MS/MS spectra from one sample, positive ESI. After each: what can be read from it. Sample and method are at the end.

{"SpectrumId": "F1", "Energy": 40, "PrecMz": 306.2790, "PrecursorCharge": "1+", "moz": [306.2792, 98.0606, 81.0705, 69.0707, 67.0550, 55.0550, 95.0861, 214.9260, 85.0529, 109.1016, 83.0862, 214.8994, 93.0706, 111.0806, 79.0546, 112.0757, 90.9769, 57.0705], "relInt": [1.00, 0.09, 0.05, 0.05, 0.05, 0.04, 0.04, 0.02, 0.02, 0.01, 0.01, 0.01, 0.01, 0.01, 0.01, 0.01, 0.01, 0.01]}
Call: Likely formula C20H35NO ([M+H]+, ion C20H36NO+). Elutes at 6.8 min.
Assigned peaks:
  55.0550: C4H7+
  57.0705: C4H9+
  67.0550: C5H7+
  69.0707: C5H9+
  79.0546: C6H7+
  81.0705: C6H9+
  83.0862: C6H11+
  93.0706: C7H9+
  95.0861: C7H11+
  98.0606: C5H8NO+
  109.1016: C8H13+ loss of C12H23NO
  111.0806: C7H11O+ loss of C13H25N
  112.0757: C6H10NO+ loss of C14H26
  306.2792: precursor
Candidates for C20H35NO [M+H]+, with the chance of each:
  2-[(8Z,11Z)-heptadeca-8,11-dienyl]-4,5-dihydro-1,3-oxazole, CCCCCC=CCC=CCCCCCCCC1=NCCO1: 30%
  none of these: 70%

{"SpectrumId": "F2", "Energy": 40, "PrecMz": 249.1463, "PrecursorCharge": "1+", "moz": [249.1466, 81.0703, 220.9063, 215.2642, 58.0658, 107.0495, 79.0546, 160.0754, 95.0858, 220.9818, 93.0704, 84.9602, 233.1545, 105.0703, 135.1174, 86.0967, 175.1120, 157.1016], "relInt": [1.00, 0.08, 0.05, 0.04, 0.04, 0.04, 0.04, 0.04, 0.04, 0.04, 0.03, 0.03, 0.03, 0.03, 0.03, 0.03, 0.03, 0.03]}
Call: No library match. No formula scored well. By mass alone: 135.1174 C10H15+, 95.0858 C7H11+, 93.0704 C7H9+, 86.0967 C5H12N+, 81.0703 C6H9+, 79.0546 C6H7+, 58.0658 C3H8N+. The spectrum may be mixed. Elutes at 6.8 min.

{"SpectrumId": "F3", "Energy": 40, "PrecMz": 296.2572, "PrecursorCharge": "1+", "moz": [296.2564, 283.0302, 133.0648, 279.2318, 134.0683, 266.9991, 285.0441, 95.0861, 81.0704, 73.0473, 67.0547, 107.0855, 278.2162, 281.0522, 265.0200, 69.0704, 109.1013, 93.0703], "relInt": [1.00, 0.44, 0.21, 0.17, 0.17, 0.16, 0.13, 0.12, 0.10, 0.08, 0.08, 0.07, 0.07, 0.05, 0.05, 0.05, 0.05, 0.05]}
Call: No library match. No formula scored well. Neutral losses: NH3 to 279.2318. By mass alone: 109.1013 C8H13+, 107.0855 C8H11+, 95.0861 C7H11+, 93.0703 C7H9+, 81.0704 C6H9+, 69.0704 C5H9+, 67.0547 C5H7+. Elutes at 6.8 min.

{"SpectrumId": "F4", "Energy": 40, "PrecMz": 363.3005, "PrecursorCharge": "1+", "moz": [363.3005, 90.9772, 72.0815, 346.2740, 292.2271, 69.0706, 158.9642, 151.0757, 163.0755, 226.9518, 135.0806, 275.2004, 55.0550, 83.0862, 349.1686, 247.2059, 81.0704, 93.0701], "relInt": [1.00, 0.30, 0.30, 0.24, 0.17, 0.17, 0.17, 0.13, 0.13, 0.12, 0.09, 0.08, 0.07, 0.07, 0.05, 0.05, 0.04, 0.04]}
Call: Likely formula C22H38N2O2 ([M+H]+, ion C22H39N2O2+). This scan alone may not settle the call. The spectrum may be mixed. Elutes at 6.8 min.
Assigned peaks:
  55.0550: C4H7+
  69.0706: C5H9+
  72.0815: C4H10N+
  81.0704: C6H9+
  83.0862: C6H11+
  93.0701: C7H9+
  135.0806: C9H11O+
  151.0757: C9H11O2+
  163.0755: C10H11O2+
  247.2059: C17H27O+ loss of C5H12N2O
  275.2004: C18H27O2+ loss of C4H12N2
  292.2271: C18H30NO2+ loss of C4H9N
  346.2740: C22H36NO2+ loss of NH3
  363.3005: precursor

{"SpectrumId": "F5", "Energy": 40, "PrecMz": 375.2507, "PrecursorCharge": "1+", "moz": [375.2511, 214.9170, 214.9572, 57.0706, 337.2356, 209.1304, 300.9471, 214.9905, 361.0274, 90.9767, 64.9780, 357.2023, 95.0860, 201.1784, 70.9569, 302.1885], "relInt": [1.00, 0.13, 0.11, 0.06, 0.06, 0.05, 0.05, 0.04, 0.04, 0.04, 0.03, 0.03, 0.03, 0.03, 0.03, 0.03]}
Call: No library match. No formula scored well. By mass alone: 95.0860 C7H11+, 57.0706 C4H9+. The spectrum may be mixed. Elutes at 6.9 min.

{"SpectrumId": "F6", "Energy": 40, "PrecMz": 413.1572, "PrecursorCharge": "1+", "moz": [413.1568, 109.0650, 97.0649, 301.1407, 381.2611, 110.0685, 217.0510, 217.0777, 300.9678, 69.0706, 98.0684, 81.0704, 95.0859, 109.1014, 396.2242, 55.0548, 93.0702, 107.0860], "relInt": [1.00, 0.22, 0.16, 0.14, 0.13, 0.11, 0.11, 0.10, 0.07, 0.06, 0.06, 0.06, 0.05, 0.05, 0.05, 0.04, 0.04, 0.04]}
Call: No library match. No formula scored well. By mass alone: 109.1014 C8H13+, 109.0650 C7H9O+, 107.0860 C8H11+, 97.0649 C6H9O+, 95.0859 C7H11+, 93.0702 C7H9+, 81.0704 C6H9+, 69.0706 C5H9+, 55.0548 C4H7+. The spectrum may be mixed. Elutes at 6.9 min.

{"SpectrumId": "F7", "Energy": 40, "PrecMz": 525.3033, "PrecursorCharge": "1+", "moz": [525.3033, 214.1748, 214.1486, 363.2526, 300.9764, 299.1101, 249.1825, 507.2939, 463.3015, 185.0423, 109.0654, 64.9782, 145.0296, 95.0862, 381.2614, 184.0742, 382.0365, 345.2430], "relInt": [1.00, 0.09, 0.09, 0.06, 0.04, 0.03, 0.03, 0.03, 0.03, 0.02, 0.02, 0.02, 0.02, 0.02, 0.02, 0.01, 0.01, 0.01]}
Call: Ion formula C26H46NaO9+; adduct and structure open. This scan alone may not settle the call. Elutes at 6.9 min.

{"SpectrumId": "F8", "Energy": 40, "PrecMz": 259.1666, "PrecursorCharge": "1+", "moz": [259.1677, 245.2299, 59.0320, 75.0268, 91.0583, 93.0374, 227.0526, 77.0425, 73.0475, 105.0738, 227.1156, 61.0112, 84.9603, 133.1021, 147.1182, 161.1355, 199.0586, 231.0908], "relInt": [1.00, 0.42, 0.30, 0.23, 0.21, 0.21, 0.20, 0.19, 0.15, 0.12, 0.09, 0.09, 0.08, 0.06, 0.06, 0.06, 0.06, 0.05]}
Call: Ion formula probably C15H24NaO2+. Another ion of the same compound would help confirm this. The spectrum may be mixed. Elutes at 7.0 min.

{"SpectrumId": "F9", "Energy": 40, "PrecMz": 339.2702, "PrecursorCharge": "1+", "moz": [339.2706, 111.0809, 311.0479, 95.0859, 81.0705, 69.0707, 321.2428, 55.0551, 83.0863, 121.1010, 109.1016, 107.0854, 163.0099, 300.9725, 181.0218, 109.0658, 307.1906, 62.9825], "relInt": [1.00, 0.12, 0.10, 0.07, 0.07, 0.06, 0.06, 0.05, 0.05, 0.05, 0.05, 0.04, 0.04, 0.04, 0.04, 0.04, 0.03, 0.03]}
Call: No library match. No formula scored well. By mass alone: 121.1010 C9H13+, 111.0809 C7H11O+, 109.1016 C8H13+, 109.0658 C7H9O+, 107.0854 C8H11+, 95.0859 C7H11+, 83.0863 C6H11+, 81.0705 C6H9+, 69.0707 C5H9+, 55.0551 C4H7+. The spectrum may be mixed. Elutes at 7.0 min.

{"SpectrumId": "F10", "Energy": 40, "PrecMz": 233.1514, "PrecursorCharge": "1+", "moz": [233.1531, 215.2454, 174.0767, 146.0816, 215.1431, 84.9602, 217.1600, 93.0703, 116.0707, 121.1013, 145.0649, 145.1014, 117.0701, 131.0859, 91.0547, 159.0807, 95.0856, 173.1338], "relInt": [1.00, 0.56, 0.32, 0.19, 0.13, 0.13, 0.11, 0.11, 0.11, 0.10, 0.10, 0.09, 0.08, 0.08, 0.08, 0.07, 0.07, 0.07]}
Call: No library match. No formula scored well. By mass alone: 146.0816 C6H12NO3+, 121.1013 C9H13+, 116.0707 C5H10NO2+, 95.0856 C7H11+, 93.0703 C7H9+. Elutes at 7.0 min.

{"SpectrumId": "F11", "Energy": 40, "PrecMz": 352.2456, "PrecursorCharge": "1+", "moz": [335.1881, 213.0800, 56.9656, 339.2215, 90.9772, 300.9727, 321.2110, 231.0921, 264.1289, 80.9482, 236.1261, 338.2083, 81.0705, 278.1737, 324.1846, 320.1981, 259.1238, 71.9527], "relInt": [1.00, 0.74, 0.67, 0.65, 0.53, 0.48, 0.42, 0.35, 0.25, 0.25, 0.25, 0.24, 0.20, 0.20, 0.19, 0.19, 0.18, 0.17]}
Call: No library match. No formula scored well. By mass alone: 81.0705 C6H9+. Elutes at 7.0 min.

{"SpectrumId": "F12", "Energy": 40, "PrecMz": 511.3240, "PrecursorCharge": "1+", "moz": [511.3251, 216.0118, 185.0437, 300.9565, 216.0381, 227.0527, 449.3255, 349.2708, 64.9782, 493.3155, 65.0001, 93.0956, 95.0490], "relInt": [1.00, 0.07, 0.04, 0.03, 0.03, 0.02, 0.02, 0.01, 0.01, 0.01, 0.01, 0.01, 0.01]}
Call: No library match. No formula scored well. Neutral losses: H2O to 493.3155, C6H10O5 to 349.2708. Elutes at 7.1 min.

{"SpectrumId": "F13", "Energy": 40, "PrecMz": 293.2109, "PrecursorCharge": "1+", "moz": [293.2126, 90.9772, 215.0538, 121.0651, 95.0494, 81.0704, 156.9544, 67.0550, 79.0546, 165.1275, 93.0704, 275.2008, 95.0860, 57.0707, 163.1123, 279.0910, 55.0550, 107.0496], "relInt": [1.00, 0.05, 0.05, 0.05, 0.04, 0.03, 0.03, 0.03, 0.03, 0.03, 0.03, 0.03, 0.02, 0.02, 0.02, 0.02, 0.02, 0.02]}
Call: Ion formula C18H29O3+; adduct and structure open. The spectrum may be mixed. Elutes at 7.1 min.
Assigned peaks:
  55.0550: C4H7+
  57.0707: C4H9+
  67.0550: C5H7+
  79.0546: C6H7+
  81.0704: C6H9+
  93.0704: C7H9+
  95.0494: C6H7O+ loss of C12H22O2
  95.0860: C7H11+ loss of C11H18O3
  107.0496: C7H7O+ loss of C11H22O2
  121.0651: C8H9O+ loss of C10H20O2
  163.1123: C11H15O+ loss of C7H14O2
  165.1275: C11H17O+ loss of C7H12O2
  275.2008: C18H27O2+ loss of H2O
  293.2126: precursor

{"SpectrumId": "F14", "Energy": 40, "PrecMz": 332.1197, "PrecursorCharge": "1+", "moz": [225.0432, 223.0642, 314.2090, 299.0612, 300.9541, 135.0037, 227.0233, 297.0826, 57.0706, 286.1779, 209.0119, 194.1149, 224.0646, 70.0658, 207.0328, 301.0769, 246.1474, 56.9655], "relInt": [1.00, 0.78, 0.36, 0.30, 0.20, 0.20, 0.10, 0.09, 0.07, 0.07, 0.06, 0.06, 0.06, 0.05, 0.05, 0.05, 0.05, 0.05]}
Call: Likely siloxane background ion. The spectrum may be mixed. Elutes at 7.1 min.

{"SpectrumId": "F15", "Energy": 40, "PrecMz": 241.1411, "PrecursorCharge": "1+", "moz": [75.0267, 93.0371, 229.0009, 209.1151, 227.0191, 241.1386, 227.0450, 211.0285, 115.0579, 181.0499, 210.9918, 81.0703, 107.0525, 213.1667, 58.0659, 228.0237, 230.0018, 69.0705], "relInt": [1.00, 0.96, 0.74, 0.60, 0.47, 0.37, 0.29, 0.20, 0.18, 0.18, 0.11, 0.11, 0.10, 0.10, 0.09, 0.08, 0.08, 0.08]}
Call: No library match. No formula scored well. Neutral losses: CH4O to 209.1151. By mass alone: 69.0705 C5H9+, 58.0659 C3H8N+. The spectrum may be mixed. Elutes at 7.1 min.

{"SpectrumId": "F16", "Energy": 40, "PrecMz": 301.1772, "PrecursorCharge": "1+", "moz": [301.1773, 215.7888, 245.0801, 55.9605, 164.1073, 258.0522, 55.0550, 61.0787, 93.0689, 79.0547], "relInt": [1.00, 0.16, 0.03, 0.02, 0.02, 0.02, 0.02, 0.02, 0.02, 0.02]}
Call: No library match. No formula scored well. By mass alone: 79.0547 C6H7+, 55.0550 C4H7+. The spectrum may be mixed. Elutes at 7.1 min.

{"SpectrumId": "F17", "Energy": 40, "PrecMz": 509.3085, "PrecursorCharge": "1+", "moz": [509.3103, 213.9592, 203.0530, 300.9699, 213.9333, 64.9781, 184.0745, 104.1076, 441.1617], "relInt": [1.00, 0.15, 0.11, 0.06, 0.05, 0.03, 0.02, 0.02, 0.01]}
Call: Ion formula C26H46NaO8+; adduct and structure open. This scan alone may not settle the call. Elutes at 7.2 min.

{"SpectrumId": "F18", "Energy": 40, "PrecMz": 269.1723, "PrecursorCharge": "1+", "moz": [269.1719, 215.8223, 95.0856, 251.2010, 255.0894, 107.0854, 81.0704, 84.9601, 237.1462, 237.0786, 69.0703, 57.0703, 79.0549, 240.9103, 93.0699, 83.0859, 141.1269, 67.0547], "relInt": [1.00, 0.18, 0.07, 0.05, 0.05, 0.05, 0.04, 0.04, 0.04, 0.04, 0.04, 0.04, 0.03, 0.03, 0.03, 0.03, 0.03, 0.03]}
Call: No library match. No formula scored well. Neutral losses: CH4O to 237.1462. By mass alone: 83.0859 C6H11+, 69.0703 C5H9+, 67.0547 C5H7+, 57.0703 C4H9+. Elutes at 7.2 min.

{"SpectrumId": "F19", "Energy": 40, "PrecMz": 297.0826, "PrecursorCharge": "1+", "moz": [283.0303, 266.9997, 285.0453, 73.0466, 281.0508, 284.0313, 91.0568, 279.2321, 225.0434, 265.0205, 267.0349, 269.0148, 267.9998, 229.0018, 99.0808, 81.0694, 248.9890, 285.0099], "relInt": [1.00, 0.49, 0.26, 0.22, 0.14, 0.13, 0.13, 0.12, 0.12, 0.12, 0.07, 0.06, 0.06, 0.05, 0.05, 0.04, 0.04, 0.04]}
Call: Likely metal adduct ion. This scan alone may not settle the call. The spectrum may be mixed. Elutes at 7.2 min.

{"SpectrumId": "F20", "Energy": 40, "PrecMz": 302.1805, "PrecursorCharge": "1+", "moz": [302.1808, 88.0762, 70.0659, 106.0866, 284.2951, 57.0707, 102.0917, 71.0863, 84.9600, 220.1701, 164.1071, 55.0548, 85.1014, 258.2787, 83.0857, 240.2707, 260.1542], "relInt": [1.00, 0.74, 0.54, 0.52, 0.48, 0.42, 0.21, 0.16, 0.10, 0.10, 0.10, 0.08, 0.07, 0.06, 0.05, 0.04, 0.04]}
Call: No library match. No formula scored well. By mass alone: 106.0866 C4H12NO2+, 102.0917 C5H12NO+, 88.0762 C4H10NO+, 85.1014 C6H13+, 83.0857 C6H11+, 71.0863 C5H11+, 70.0659 C4H8N+, 57.0707 C4H9+, 55.0548 C4H7+. The spectrum may be mixed. Elutes at 7.2 min.

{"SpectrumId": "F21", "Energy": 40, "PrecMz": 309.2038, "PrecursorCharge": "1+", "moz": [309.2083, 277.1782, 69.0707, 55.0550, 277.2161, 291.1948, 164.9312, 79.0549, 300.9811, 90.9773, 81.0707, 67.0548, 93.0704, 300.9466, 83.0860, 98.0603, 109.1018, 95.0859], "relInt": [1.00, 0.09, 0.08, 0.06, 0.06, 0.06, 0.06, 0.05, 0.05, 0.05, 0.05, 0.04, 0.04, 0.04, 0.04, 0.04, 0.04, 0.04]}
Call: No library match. No formula scored well. Neutral losses: H2O to 291.1948, CH4O to 277.1782. By mass alone: 109.1018 C8H13+, 98.0603 C5H8NO+, 95.0859 C7H11+, 93.0704 C7H9+, 83.0860 C6H11+, 81.0707 C6H9+, 79.0549 C6H7+, 69.0707 C5H9+, 67.0548 C5H7+, 55.0550 C4H7+. The spectrum may be mixed. Elutes at 7.2 min.

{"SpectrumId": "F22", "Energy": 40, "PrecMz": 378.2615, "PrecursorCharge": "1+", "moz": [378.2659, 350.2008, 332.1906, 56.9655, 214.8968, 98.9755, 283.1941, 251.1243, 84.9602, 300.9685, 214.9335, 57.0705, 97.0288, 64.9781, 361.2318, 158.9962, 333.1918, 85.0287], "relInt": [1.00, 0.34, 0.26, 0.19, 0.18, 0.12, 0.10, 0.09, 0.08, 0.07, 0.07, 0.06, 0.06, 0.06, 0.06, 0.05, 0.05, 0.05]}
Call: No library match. No formula scored well. By mass alone: 97.0288 C5H5O2+, 85.0287 C4H5O2+, 57.0705 C4H9+. The spectrum may be mixed. Elutes at 7.3 min.

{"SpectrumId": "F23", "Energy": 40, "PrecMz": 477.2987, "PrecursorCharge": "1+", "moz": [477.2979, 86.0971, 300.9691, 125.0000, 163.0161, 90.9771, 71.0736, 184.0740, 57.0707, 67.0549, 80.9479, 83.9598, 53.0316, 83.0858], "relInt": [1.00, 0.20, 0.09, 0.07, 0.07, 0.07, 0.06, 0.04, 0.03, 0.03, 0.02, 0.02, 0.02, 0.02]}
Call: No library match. No formula scored well. By mass alone: 86.0971 C5H12N+, 83.0858 C6H11+, 67.0549 C5H7+, 57.0707 C4H9+. Elutes at 7.3 min.

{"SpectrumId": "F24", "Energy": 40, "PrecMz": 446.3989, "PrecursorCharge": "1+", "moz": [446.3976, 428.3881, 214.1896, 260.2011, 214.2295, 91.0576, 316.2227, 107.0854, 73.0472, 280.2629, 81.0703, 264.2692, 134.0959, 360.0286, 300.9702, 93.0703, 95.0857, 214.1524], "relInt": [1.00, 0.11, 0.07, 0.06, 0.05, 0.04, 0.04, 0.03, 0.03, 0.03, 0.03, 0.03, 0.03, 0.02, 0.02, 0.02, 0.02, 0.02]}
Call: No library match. No formula scored well. Neutral losses: H2O to 428.3881. By mass alone: 107.0854 C8H11+, 95.0857 C7H11+, 93.0703 C7H9+, 81.0703 C6H9+. Elutes at 7.4 min.

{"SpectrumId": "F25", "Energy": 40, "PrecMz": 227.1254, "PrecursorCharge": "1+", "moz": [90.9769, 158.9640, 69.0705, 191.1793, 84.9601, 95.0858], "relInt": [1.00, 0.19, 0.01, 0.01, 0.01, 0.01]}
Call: Ion formula probably C10H20NaO4+. This spectrum alone may not be enough to confirm it. Much of the strong signal is not assigned to this ion. The spectrum may be mixed. Elutes at 7.4 min.

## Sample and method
Organism: Triticum aestivum
Instrument: Thermo Q Exactive HF-X Orbitrap
Sample: strain: Zhengmai 7698; material: grain; method: positive polarity, C18; extract: 80% methanol; chromatography: Reversed phase; Thermo Hypersil GOLD C18 (100 x 2.1mm, 1.9um); sample source: wheat grains
Title: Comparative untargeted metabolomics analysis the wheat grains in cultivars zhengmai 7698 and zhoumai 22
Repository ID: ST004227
